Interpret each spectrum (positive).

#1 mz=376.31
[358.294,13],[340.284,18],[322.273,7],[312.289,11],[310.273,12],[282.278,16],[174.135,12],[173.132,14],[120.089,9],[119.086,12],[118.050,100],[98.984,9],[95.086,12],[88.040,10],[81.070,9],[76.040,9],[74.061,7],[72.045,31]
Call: By mass alone: 173.132 C13H17+, 119.086 C9H11+, 118.050 C4H8NO3+, 95.086 C7H11+, 88.040 C3H6NO2+. Retention time: 2781 s.

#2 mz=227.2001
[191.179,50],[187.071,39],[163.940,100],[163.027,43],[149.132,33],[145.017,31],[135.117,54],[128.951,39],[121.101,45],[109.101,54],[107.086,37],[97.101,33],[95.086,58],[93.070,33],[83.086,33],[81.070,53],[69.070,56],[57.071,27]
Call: By mass alone: 109.101 C8H13+, 97.101 C7H13+, 95.086 C7H11+. Retention time: 2785 s.

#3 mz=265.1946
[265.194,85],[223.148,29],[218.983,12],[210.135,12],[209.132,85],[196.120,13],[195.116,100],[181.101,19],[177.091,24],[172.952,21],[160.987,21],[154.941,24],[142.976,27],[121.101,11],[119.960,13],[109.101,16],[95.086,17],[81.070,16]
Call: By mass alone: 109.101 C8H13+, 95.086 C7H11+. Retention time: 2788 s.

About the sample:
Sample origin: Aspergillus wentii
Acquired on: Q Exactive
Study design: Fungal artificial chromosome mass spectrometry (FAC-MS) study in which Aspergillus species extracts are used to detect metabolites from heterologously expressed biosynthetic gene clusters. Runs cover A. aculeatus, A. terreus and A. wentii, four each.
Dataset: FAC-MS A terreus
Keywords: FAC-MS
